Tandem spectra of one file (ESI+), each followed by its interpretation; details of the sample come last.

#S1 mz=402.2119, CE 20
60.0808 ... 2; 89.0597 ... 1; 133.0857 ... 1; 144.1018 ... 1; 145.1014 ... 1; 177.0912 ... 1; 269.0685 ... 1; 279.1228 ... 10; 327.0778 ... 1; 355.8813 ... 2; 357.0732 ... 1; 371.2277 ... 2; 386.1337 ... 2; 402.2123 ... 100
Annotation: Low-mass fragments fit 145.1014 C11H13+, 144.1018 C7H14NO2+, 133.0857 C6H13O3+, 89.0597 C4H9O2+, 60.0808 C3H10N+.

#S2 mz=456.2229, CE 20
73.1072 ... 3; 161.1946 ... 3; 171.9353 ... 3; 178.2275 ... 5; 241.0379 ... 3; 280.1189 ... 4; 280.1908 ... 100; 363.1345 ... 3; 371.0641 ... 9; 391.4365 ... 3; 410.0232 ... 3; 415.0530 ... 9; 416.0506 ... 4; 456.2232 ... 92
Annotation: Tentative formulas, best first: C22H34NO9+ (score 0.10, explains 36%). Neutral losses: C6H8O6 to 280.1908.

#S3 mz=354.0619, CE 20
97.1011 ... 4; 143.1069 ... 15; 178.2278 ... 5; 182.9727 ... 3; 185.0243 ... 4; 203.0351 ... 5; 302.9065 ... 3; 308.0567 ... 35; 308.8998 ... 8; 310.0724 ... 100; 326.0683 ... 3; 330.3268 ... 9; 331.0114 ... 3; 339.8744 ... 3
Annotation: Tentative formulas, best first: C10H18N3O7P2+ (score 0.46, explains 56%); C13H17NNaO7S+ (score 0.10, explains 60%). Neutral losses: CO2 to 310.0724, CH2O2 to 308.0567. Low-mass fragments fit 143.1069 C8H15O2+.

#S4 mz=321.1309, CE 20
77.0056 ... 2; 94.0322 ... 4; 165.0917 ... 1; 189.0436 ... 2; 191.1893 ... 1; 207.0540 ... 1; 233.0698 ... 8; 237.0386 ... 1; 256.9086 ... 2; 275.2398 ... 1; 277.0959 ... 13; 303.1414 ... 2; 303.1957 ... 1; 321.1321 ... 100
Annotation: Best ion formula, uncertain: C12H26KO7+. This ion alone may not settle the call.

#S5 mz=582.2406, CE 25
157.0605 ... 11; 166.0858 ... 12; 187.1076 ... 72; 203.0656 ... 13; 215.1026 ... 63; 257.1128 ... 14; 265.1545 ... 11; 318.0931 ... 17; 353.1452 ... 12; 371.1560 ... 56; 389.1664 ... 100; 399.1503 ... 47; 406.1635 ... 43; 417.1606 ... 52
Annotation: No confident match or formula.

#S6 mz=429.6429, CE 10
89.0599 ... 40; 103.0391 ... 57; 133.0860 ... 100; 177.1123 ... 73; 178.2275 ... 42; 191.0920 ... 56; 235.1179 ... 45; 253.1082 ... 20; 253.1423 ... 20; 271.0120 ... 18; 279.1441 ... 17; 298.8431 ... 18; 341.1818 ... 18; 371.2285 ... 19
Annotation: Low-mass fragments fit 133.0860 C6H13O3+, 103.0391 C4H7O3+, 89.0599 C4H9O2+.

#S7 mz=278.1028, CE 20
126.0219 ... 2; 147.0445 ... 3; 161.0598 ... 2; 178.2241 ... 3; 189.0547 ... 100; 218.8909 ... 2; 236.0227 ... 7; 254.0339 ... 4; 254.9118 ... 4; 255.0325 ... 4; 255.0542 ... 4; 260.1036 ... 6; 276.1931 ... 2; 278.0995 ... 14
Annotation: Tentative formulas, best first: C14H16NO5+ (score 0.35, explains 32%).

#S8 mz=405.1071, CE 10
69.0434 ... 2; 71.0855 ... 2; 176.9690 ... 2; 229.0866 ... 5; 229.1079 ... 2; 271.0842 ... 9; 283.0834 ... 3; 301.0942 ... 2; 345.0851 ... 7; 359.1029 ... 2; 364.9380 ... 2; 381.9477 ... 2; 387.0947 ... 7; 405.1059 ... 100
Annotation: Neutral losses: CH2O2 to 359.1029, C2H4O2 to 345.0851. Low-mass fragments fit 71.0855 C5H11+.

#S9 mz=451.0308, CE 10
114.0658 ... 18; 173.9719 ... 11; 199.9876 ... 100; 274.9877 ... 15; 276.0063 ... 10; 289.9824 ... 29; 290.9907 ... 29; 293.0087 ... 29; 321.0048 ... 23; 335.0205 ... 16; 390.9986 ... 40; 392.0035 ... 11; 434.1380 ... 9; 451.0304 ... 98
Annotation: Tentative formulas, best first: C16H17Cl2N2O9+ (score 0.59, explains 87%). Top candidate: [M+H]+ of C16H16Cl2N2O9. Assuming C16H17Cl2N2O9+: assigned ions: 390.9986 C15H13Cl2O8+, 335.0205 C12H13Cl2N2O5+, 321.0048 C11H11Cl2N2O5+, 293.0087 C10H11Cl2N2O4+, 290.9907 C10H8ClO8+, 289.9824 C7H10Cl2NO7+, 276.0063 C13H7ClNO4+, 274.9877 C11H9Cl2O4+, 199.9876 C5H8Cl2NO3+, 173.9719 C3H6Cl2NO3+.

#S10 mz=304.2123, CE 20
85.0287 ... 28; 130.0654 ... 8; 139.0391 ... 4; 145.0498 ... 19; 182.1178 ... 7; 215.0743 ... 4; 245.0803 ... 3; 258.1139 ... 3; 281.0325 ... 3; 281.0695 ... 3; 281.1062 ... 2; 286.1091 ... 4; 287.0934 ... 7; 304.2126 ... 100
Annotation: Best ion formula, uncertain: C15H30NO5+. This spectrum alone may not be enough to confirm it. Estimated probability 0.52.
Annotated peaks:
  304.2126: C15H30NO5+ (precursor)
  145.0498: C6H9O4+
  139.0391: C7H7O3+
  130.0654: C9H8N+
  85.0287: C4H5O2+

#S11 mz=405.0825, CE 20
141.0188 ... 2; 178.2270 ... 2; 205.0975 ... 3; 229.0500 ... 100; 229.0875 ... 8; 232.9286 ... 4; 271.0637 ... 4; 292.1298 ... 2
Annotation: Ion C19H17O10+, likely [M+H]+ of C19H16O10; structure open. Likely class: Organooxygen compounds. This scan alone may not settle the call. Estimated probability 0.92.
Structure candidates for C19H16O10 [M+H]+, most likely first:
  urolithin A 8-O-glucuronide, O=C(O)C1OC(Oc2ccc3c(c2)c(=O)oc2cc(O)ccc23)C(O)C(O)C1O: 0.20
  O=C(O)C1OC(Oc2ccc3c(c2)oc(=O)c2cc(O)ccc23)C(O)C(O)C1O: 0.15
  not listed: 0.65
Annotated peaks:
  229.0500: C13H9O4+

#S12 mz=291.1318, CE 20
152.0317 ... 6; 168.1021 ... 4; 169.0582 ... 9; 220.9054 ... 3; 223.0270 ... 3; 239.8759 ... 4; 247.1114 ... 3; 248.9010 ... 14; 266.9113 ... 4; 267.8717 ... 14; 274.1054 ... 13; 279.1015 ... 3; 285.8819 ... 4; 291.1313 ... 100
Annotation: Best ion formula, uncertain: C13H20N2NaO4+.

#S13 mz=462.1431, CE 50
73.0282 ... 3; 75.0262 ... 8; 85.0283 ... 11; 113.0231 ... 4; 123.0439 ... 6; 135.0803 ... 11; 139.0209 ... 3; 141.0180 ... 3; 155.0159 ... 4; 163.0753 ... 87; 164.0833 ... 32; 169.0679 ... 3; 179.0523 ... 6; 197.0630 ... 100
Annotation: Best ion formula, uncertain: C19H28NO10S+. Estimated probability 0.80.
Annotated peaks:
  197.0630: C10H13O2S+
  179.0523: C10H11OS+
  164.0833: C10H12O2+•
  163.0753: C10H11O2+
  155.0159: C7H7O2S+
  135.0803: C9H11O+
  123.0439: C7H7O2+
  85.0283: C4H5O2+
  75.0262: C3H7S+

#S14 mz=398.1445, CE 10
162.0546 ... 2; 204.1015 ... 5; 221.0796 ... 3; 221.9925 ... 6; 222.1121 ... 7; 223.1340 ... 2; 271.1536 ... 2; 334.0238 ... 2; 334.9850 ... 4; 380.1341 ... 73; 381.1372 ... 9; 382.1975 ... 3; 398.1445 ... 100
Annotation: Ion C18H24NO9+, likely [M+H]+ of C18H23NO9; structure open. Likely class: Organooxygen compounds. This scan alone may not settle the call. Estimated probability 0.89.
Structure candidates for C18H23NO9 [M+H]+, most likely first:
  CCN(CC)C(=O)c1cccc(C(=O)OC2OC(C(=O)O)C(O)C(O)C2O)c1 (in silico): 0.11
  not listed: 0.89
Annotated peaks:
  398.1445: C18H24NO9+ (precursor)
  380.1341: C18H22NO8+
  222.1121: C12H16NO3+
  204.1015: C12H14NO2+

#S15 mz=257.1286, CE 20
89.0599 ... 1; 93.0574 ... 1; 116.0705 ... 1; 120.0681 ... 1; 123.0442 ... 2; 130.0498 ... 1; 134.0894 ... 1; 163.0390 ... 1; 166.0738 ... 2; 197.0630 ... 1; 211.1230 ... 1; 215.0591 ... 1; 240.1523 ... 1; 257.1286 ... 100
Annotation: Best ion formula, uncertain: C15H17N2O2+. Estimated probability 0.75.
Annotated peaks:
  257.1286: C15H17N2O2+ (precursor)
  211.1230: C14H15N2+
  166.0738: C8H10N2O2+•
  123.0442: C7H7O2+
  120.0681: C7H8N2+•
  116.0705: C5H10NO2+
  93.0574: C6H7N+•

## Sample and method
Source given for the study: Homo sapiens
Study: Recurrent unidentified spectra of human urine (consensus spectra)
